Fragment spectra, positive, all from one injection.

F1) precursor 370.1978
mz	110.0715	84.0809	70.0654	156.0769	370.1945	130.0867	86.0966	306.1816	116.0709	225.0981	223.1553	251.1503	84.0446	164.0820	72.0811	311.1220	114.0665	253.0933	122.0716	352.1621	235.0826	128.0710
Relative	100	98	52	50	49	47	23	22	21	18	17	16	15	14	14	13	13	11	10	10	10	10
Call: Ion formula probably C17H28N3O6+. It comes off at 19 s.
Peaks: 70.0654 C4H8N+; 72.0811 C4H10N+; 84.0446 C4H6NO+; 84.0809 C5H10N+; 86.0966 C5H12N+; 110.0715 C5H8N3+; 114.0665 C4H8N3O+; 116.0709 C5H10NO2+; 122.0716 C6H8N3+; 128.0710 C6H10NO2+; 130.0867 C6H12NO2+; 156.0769 C6H10N3O2+; 164.0820 C8H10N3O+; 223.1553 C10H23O5+; 251.1503 C11H23O6+; 306.1816 C16H24N3O3+ (loss of CH2O2 + H2O); 352.1621 C17H24N2O6+•; 370.1945 precursor

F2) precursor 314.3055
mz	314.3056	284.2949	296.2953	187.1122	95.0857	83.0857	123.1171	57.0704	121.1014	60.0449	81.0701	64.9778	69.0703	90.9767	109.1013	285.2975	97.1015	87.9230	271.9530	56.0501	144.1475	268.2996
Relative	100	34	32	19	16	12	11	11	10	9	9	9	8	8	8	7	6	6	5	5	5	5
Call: Likely formula C19H39NO2 ([M+H]+, ion C19H40NO2+). It comes off at 312 s.
Peaks: 56.0501 C3H6N+; 57.0704 C4H9+; 60.0449 C2H6NO+; 69.0703 C5H9+; 81.0701 C6H9+; 83.0857 C6H11+; 95.0857 C7H11+; 97.1015 C7H13+; 109.1013 C8H13+; 121.1014 C9H13+; 123.1171 C9H15+; 268.2996 C18H38N+ (loss of CH2O2); 284.2949 C18H38NO+ (loss of CH2O); 296.2953 C19H38NO+ (loss of H2O); 314.3056 precursor
Candidates for C19H39NO2 [M+H]+, with the chance of each: 31% N-(hydroxymethyl)octadecanamide, CCCCCCCCCCCCCCCCCC(=O)NCO; 4% 12-hydroxy-N-methyloctadecanamide, CCCCCCC(O)CCCCCCCCCCC(=O)NC; 3% N-hydroxynonadecanamide, CCCCCCCCCCCCCCCCCCC(=O)NO; 62% something else

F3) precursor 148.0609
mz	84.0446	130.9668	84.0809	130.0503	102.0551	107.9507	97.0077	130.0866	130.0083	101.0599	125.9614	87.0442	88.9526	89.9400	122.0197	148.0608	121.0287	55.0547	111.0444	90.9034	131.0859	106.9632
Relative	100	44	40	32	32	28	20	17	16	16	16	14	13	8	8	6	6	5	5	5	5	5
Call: Ion formula C5H10NO4+; adduct and structure open. Possibly formed in the source. It comes off at 49 s.

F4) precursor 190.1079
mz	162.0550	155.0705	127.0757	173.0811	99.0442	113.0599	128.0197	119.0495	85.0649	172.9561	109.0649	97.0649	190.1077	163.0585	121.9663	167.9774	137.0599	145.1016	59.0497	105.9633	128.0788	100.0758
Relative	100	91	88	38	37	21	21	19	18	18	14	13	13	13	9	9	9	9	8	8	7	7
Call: Likely formula C8H12O4 ([M+NH4]+, ion C8H16NO4+). It comes off at 114 s.
Peaks: 59.0497 C3H7O+; 85.0649 C5H9O+; 97.0649 C6H9O+ (loss of C2H7NO3); 99.0442 C5H7O2+ (loss of C3H9NO2); 109.0649 C7H9O+ (loss of CH7NO3); 113.0599 C6H9O2+ (loss of C2H7NO2); 119.0495 C8H7O+ (loss of H9NO3); 127.0757 C7H11O2+ (loss of CH5NO2); 137.0599 C8H9O2+ (loss of 2 H2O + NH3); 155.0705 C8H11O3+ (loss of H2O + NH3); 173.0811 C8H13O4+ (loss of NH3); 190.1077 precursor

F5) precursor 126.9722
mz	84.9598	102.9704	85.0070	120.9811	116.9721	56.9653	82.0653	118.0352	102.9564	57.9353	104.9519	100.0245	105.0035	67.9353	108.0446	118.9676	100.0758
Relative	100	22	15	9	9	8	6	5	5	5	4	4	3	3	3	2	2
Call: Reads as inorganic or metal-containing ion. It comes off at 502 s.

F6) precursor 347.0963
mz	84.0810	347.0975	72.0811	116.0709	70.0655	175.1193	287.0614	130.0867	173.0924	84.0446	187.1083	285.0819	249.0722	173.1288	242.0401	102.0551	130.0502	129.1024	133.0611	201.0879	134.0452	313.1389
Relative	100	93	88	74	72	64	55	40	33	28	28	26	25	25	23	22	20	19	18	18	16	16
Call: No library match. No confident formula. Low-mass fragments fit 173.0924 C7H13N2O3+, 130.0867 C6H12NO2+, 130.0502 C5H8NO3+, 129.1024 C6H13N2O+, 116.0709 C5H10NO2+, 102.0551 C4H8NO2+, 84.0810 C5H10N+, 84.0446 C4H6NO+, 72.0811 C4H10N+, 70.0655 C4H8N+. It comes off at 18 s.

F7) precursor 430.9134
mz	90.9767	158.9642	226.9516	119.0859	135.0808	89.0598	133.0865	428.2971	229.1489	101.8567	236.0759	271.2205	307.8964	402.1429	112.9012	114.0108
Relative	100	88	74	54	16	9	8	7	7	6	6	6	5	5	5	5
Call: Likely salt cluster ion: C6H6O12Na7+. It comes off at 449 s.

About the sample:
Sample origin: Mus musculus
Mass spectrometer: Q Exactive
Treatment: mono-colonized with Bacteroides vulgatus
Material: feces
Dataset: Mono-Colonized GF Reporter Mice
Repository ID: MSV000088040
